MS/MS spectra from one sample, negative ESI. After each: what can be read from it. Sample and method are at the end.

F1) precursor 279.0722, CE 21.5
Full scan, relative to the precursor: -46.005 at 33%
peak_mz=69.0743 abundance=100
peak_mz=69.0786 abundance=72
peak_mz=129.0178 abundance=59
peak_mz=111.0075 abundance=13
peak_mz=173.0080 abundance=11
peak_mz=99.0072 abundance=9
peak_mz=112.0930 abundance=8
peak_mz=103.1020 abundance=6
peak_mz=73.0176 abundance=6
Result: Tentative composition C10H15O9-. A better scan would help confirm this. Much of the strong signal is not assigned to this ion. Observed at 3.2 min.

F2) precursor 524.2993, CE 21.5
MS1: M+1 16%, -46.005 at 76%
peak_mz=524.2990 abundance=100 id=C24H47NO9P- precursor
peak_mz=255.2329 abundance=70 id=C16H31O2-
peak_mz=69.0066 abundance=67
peak_mz=69.0109 abundance=34
peak_mz=478.2587 abundance=8 id=C22H41NO8P- (loss of C2H6O)
peak_mz=268.0610 abundance=6
peak_mz=95.1123 abundance=4
peak_mz=408.0200 abundance=4
peak_mz=95.0518 abundance=3
Result: Composition C24H47NO9P-; not identified further. Class: Glycerophospholipids. A better scan would help confirm this. Observed at 3.2 min.

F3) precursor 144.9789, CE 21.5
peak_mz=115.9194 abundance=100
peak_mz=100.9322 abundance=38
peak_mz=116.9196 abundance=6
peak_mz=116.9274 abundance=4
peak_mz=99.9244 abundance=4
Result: Reads as inorganic or metal-containing ion. The spectrum may be mixed. Observed at 3.2 min.

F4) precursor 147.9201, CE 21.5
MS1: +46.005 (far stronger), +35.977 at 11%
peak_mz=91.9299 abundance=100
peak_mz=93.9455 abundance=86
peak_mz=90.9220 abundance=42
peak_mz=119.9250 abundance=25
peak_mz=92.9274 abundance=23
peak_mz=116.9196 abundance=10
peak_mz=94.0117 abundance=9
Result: Reads as inorganic or metal-containing ion. Observed at 3.2 min.

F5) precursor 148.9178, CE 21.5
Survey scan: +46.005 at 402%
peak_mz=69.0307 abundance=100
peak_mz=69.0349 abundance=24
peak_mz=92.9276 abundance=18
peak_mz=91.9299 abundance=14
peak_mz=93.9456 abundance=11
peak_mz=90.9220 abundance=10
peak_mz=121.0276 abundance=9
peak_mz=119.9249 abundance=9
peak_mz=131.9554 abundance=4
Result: Reads as inorganic or metal-containing ion. A better scan would help confirm this. Observed at 3.2 min.

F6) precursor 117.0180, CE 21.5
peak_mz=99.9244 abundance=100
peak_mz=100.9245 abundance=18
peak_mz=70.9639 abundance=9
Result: Reads as inorganic or metal-containing ion. The spectrum may be mixed. Observed at 3.2 min.

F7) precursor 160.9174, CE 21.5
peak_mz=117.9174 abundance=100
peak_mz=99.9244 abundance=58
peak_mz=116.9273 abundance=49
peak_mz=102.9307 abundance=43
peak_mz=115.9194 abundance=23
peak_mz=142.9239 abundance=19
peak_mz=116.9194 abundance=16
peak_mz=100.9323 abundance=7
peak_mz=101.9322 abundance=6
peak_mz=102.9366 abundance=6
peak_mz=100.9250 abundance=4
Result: Reads as inorganic or metal-containing ion. The spectrum may be mixed. Observed at 3.2 min.

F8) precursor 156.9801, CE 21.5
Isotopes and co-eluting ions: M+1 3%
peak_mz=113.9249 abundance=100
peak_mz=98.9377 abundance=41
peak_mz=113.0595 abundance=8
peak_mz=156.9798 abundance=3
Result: Reads as inorganic or metal-containing ion. Observed at 3.2 min.

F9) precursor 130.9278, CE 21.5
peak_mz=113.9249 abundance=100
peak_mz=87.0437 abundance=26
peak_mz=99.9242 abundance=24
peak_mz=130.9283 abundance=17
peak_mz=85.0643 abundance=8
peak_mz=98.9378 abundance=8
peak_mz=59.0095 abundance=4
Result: Reads as inorganic or metal-containing ion. Observed at 3.2 min.

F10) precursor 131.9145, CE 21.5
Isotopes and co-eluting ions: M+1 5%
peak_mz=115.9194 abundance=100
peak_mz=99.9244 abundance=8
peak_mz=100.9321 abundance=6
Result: Reads as inorganic or metal-containing ion. A better scan would help confirm this. Observed at 3.2 min.

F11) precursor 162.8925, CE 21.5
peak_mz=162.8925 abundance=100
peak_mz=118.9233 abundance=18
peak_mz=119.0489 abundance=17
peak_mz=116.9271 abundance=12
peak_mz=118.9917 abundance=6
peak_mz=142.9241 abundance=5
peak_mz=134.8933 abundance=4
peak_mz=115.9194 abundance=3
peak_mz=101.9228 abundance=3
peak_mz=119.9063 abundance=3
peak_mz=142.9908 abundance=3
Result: Reads as inorganic or metal-containing ion. A better scan would help confirm this. The spectrum may be mixed. Observed at 3.2 min.

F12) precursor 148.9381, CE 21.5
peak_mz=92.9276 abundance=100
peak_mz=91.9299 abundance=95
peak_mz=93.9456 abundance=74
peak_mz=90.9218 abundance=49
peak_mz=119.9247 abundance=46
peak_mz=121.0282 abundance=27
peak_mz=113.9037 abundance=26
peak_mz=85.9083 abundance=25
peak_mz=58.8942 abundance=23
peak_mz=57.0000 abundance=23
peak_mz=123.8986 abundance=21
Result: Reads as inorganic or metal-containing ion. The spectrum may be mixed. Observed at 3.3 min.

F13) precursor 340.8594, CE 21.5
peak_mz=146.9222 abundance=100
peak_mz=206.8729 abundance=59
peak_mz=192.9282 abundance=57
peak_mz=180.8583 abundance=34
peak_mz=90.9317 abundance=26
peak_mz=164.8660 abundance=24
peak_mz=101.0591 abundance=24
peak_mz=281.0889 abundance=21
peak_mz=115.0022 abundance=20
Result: Reads as inorganic or metal-containing ion. Observed at 3.3 min.

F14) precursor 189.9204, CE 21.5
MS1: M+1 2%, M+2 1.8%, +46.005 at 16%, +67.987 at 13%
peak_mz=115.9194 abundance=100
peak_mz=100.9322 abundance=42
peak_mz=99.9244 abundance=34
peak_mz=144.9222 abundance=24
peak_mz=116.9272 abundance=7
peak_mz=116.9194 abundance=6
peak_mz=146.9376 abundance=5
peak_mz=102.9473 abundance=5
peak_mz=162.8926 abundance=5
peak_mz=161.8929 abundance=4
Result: Reads as inorganic or metal-containing ion. Observed at 3.3 min.

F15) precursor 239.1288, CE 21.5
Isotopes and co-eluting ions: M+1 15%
peak_mz=195.1384 abundance=100 id=C12H19O2- (loss of CO2)
peak_mz=69.9131 abundance=46
peak_mz=239.1287 abundance=32 id=C13H19O4- precursor
peak_mz=223.0277 abundance=24
peak_mz=154.0627 abundance=14 id=C8H10O3-•
peak_mz=93.0332 abundance=7
peak_mz=101.0594 abundance=6
peak_mz=112.9841 abundance=6
peak_mz=182.0584 abundance=6
peak_mz=135.1224 abundance=5
peak_mz=119.1607 abundance=4
peak_mz=120.0755 abundance=4
peak_mz=73.9508 abundance=4
Result: Likely formula C13H20O4 ([M-H]-, ion C13H19O4-). A better scan would help confirm this. Observed at 3.3 min.
Chance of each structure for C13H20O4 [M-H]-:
- CC(C)CC(=O)C1=C(O)C(CC(C)C)OC1=O 0.06
- CC(C)(C)C(=O)C1(O)OC(=O)C=C1C(C)(C)C (in silico) 0.06
- none of these 0.88

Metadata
Species: Solanum lycopersicum
Instrument: Thermo Q Exactive Plus Orbitrap
Method: C30 reversed phase, negative mode
Treatment: hypoxia (48 h waterlogging)
Material: roots
Strain: Moneymaker
Extract: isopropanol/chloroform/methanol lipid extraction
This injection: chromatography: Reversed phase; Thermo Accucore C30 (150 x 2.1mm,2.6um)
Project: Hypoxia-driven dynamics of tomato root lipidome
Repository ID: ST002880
